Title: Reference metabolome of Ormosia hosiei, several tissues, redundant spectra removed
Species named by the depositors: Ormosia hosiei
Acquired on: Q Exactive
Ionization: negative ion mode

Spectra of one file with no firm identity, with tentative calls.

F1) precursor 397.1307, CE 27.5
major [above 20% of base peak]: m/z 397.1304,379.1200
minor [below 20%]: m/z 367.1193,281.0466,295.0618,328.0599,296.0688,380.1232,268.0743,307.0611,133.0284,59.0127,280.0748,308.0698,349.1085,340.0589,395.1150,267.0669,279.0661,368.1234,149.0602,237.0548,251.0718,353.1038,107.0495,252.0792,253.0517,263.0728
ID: Best ion formula, uncertain: C23H17N4O3-. Confidence 0.75.
Peak assignments: 107.0495 = C7H7O- | 149.0602 = C9H9O2- | 251.0718 = C16H11O3- | 349.1085 = C22H13N4O- loss of CH4O2 | 353.1038 = C21H13N4O2- loss of C2H4O | 367.1193 = C22H15N4O2- loss of CH2O | 379.1200 = C23H15N4O2- loss of H2O | 397.1304 = precursor

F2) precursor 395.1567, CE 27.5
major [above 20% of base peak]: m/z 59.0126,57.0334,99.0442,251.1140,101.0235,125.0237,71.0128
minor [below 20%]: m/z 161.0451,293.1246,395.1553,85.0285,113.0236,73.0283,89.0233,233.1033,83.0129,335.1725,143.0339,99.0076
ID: Ranked ion formulas (unconfirmed): C17H23N4O7-, score 0.31. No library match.

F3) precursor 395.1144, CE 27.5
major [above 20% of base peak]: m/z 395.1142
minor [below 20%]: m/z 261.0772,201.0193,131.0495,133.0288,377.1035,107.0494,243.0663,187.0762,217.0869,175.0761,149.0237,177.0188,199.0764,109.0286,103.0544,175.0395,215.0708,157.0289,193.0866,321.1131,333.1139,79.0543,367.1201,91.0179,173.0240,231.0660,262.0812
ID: Best ion formula, uncertain: C22H19O7-. Confidence 0.59.
Peak assignments: 107.0494 = C7H7O- | 109.0286 = C6H5O2- | 131.0495 = C9H7O- | 133.0288 = C8H5O2- | 149.0237 = C8H5O3- | 175.0395 = C10H7O3- | 175.0761 = C11H11O2- | 177.0188 = C9H5O4- | 187.0762 = C12H11O2- | 193.0866 = C11H13O3- | 199.0764 = C13H11O2- | 215.0708 = C13H11O3- | 217.0869 = C13H13O3- | 231.0660 = C13H11O4- | 243.0663 = C14H11O4- | 261.0772 = C14H13O5- | 321.1131 = C20H17O4- loss of C2H2O3 | 333.1139 = C21H17O4- loss of CH2O3 | 367.1201 = C21H19O6- loss of CO | 377.1035 = C22H17O6- loss of H2O | 395.1142 = precursor

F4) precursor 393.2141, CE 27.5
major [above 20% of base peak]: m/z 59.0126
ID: Ranked ion formulas (unconfirmed): C19H29N4O5-, score 0.10. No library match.

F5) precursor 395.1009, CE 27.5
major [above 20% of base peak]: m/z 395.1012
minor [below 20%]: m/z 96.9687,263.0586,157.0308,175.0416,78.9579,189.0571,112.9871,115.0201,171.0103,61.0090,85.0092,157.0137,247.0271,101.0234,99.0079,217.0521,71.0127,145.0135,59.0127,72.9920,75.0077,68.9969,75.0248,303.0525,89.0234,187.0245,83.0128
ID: Losses from the precursor: C5H8O4 to 263.0586. No confident formula. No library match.

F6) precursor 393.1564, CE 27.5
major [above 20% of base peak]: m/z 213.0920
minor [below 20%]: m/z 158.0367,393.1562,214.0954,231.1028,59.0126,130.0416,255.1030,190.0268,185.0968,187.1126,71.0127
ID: Best ion formula, uncertain: C20H25O8-. Confidence 0.51.
Peak assignments: 158.0367 = C10H6O2-• | 213.0920 = C14H13O2- | 231.1028 = C14H15O3- | 255.1030 = C16H15O3- | 393.1562 = precursor

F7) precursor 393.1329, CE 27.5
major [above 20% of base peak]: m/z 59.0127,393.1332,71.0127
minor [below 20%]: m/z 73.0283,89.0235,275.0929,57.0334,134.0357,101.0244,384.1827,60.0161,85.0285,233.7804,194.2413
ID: Small ions: 101.0244 C4H5O3-. Ranked ion formulas (unconfirmed): C18H22ClN4O4-, score 0.11. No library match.

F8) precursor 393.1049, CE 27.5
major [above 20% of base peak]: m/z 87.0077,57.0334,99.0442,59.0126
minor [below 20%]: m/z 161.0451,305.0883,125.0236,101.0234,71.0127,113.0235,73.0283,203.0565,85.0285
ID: Ranked ion formulas (unconfirmed): C16H17N4O8-, score 0.45. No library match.
